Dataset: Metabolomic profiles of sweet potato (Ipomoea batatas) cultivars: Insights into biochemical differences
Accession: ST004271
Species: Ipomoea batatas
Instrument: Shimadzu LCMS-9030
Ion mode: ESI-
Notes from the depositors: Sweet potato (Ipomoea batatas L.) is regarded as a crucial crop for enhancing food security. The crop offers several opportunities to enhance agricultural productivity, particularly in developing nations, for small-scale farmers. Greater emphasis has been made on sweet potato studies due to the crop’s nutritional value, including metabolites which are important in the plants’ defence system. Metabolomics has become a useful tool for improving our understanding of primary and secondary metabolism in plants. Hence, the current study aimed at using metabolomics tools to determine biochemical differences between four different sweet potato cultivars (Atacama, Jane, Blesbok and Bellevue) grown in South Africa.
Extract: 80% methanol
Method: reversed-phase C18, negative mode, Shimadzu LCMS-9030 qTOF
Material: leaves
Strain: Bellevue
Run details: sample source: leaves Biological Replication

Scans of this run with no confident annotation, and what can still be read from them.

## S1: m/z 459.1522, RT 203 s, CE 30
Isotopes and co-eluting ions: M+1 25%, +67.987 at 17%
strong (>30%): 161.0240 [C9H5O3-]
medium (5-30%): 208.9912 133.0286 [C8H5O2-] 135.0444 [C8H7O2-] 459.1497 [precursor] 179.0347 [C9H7O4-]
-> Tentatively CC(O)(CO)C(O)COC1OC(COC(=O)C=Cc2ccc(O)c(O)c2)C(O)C(O)C1O or a related isomer (C20H28O12, [M-H]-).

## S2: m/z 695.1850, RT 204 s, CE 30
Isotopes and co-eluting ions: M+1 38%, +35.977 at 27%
strong (>30%): 191.0560 [C7H11O6-]
medium (5-30%): 353.0884 [C16H17O9-] 341.0895 179.0344 [C9H7O4-] 173.0457 [C7H9O5-]
-> Likely formula C31H36O18 ([M-H]-, ion C31H35O18-).

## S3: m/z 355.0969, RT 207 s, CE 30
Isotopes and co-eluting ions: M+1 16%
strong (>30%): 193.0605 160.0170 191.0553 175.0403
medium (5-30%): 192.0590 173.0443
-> Best ion formula, uncertain: C16H17O9-. The selected precursor is its M+2 isotope peak.

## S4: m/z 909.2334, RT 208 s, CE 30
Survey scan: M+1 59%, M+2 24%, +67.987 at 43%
strong (>30%): 909.2338 [precursor] 747.1769 [C34H35O19-] 285.0416
medium (5-30%): 637.1407 [C28H29O17-] 729.1740 [C27H37O23-] 447.0947 611.1631 [C27H31O16-] 241.0490
-> Likely formula C40H46O24 ([M-H]-, ion C40H45O24-).

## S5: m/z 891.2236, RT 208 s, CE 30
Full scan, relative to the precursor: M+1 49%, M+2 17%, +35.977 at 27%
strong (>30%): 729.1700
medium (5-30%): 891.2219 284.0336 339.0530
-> Best ion formula, uncertain: C40H43O23-. This ion alone may not settle the call.

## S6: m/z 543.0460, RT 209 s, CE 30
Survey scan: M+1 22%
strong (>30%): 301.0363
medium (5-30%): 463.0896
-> Best ion formula, uncertain: C21H19O15S-. A better scan would help confirm this.

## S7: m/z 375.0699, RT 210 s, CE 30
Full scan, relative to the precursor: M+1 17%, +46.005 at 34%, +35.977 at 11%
strong (>30%): 135.0440 [C8H7O2- from *C=Cc1ccc(O)c(O)c1] 179.0335 201.0179
medium (5-30%): 157.0263 [C8H6NaO2-] 375.0685 [precursor] 133.0272 [C6H6NaO2-] 161.0249 [C9H5O3- from *C(=O)C=Cc1ccc(O)c(O)c1]
-> Likely Chlorogenic Acid, O=C(C=Cc1ccc(O)c(O)c1)OC1CC(O)(C(=O)O)CC(O)C1O (C16H18O9, [M+Na-2H]-). This ion alone may not settle the call.

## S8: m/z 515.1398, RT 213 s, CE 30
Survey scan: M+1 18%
strong (>30%): 191.0560 [C7H11O6-] 323.0770 [C15H15O8-] 161.0240 [C9H5O3-]
medium (5-30%): 179.0342 [C9H7O4-] 268.0948 353.0860 [C16H17O9-] 515.1442 [precursor]
-> Best ion formula, uncertain: C22H27O14-. A better scan would help confirm this.

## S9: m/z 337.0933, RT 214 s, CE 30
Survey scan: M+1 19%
strong (>30%): 191.0560 [C7H11O6-]
medium (5-30%): 119.0504 [C8H7O-] 173.0445 [C7H9O5-] 163.0401 [C9H7O3-] 129.0191 [C5H5O4-]
-> Tentatively O=C(C=Cc1ccc(O)cc1)OC1CC(O)(C(=O)O)CC(O)C1O (C16H18O8, [M-H]-).
Chance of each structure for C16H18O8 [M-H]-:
O=C(C=Cc1ccc(O)cc1)OC1CC(O)(C(=O)O)CC(O)C1O (58%)
O=C(C=Cc1ccc(O)cc1)OC1(C(=O)O)CC(O)C(O)C(O)C1 (8%)
4-P-Coumaroylquinic acid, O=C(C=Cc1ccc(O)cc1)OC1C(O)CC(O)(C(=O)O)CC1O (3%)
none of these (31%)

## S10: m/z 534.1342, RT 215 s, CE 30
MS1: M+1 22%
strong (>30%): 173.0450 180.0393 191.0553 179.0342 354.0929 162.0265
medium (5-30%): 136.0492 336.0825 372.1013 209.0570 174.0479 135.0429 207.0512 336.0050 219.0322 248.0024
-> Ion formula C25H25O13-; adduct and structure open. The selected precursor is its M+1 isotope peak.

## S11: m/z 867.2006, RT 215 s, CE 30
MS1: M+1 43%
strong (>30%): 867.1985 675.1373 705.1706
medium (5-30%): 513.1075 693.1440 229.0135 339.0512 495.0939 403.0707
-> Best ion formula, uncertain: C41H39O21-.

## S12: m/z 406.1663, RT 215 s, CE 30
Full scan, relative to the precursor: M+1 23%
strong (>30%): 128.0348 [C5H6NO3-] 143.0449 316.9259
medium (5-30%): 210.0879 [C9H12N3O3-] 179.0478
-> Likely formula C16H29N3O7S ([M-H]-, ion C16H28N3O7S-).
Chance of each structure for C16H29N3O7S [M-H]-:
CCCC(CCO)SCC(NC(=O)CCC(N)C(=O)O)C(=O)NCC(=O)O (12%)
NC(CCC(=O)NC(CSCCCCCCO)C(=O)NCC(=O)O)C(=O)O (in silico) (11%)
CCCCCC(O)SCC(NC(=O)CCC(N)C(=O)O)C(=O)NCC(=O)O (5%)
CC(O)CCCCSCC(NC(=O)CCC(N)C(=O)O)C(=O)NCC(=O)O (in silico) (3%)
none of these (69%)

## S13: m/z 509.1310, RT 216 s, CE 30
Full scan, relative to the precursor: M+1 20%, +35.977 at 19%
strong (>30%): 173.0455 [C7H9O5-]
medium (5-30%): 165.0190 [C8H5O4-] 347.0983 [C14H19O10-]
-> Ion formula C23H25O13-; adduct and structure open.

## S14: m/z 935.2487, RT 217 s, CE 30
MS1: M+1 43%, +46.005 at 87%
strong (>30%): 935.2484 [precursor] 773.1931 [C36H37O19-]
medium (5-30%): 285.0409 [C15H9O6-] 755.1851 [C29H39O23-] 663.1519 637.1807 [C22H37O21-]
-> Best ion formula, uncertain: C42H47O24-.
Chance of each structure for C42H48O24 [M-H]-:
O=C(C=Cc1ccc(O)c(OC2OC(CO)C(O)C(O)C2O)c1)OCC1OC(OC2=Cc3c(cc(O)cc3OC3OC(CO)C(O)C(O)C3O)OC2c2ccc(O)c(O)c2)C(O)C(O)C1O (24%)
O=C(C=Cc1ccc(O)c(O)c1)OCC1OC(OC2=Cc3c(cc(O)cc3OC3OC(CO)C(O)C(O)C3O)OC2c2ccc(O)c(O)c2)C(OC2OC(CO)C(O)C(O)C2O)C(O)C1O (12%)
CC1OC(OCC2OC(OC3=Cc4c(cc(O)cc4OC4OC(CO)C(O)C(O)C4O)OC3c3cc(O)c(O)c(O)c3)C(O)C(O)C2O)C(O)C(O)C1OC(=O)C=Cc1ccc(O)c(O)c1 (10%)
O=C(C=Cc1ccc(O)c(O)c1)OCC1OC(Oc2cc(O)c3c(c2)OC(c2ccc(O)c(OC4OC(CO)C(O)C(O)C4O)c2)C(OC2OC(CO)C(O)C(O)C2O)=C3)C(O)C(O)C1O (8%)
O=C(C=Cc1ccc(O)cc1)OCC1OC(Oc2cc(O)cc3c2C=C(OC2OC(CO)C(O)C(O)C2O)C(c2cc(O)c(O)c(OC4OC(CO)C(O)C(O)C4O)c2)O3)C(O)C(O)C1O (7%)
none of these (39%)

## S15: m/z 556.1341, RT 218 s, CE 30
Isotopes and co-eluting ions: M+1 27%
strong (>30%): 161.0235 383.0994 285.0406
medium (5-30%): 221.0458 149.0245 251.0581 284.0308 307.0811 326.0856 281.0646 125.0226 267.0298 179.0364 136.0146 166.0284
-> Likely multiply charged ion. This ion alone may not settle the call.

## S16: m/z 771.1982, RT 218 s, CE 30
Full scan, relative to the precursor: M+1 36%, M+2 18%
strong (>30%): 771.2006 [precursor]
medium (5-30%): 300.0271 [C15H8O7-•] 301.0357 [C15H9O7-]
weak (<5%): 609.1440 [C27H29O16-] 383.1013 284.0335 195.0302 [C9H7O5-]
-> Likely formula C33H40O21 ([M-H]-, ion C33H39O21-).
Chance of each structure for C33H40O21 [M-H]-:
Peruvianoside III, CC1OC(OCC2OC(Oc3c(-c4ccc(O)c(O)c4)oc4cc(O)cc(O)c4c3=O)C(OC3OC(CO)C(O)C(O)C3O)C(O)C2O)C(O)C(O)C1O (21%)
none of these (79%)
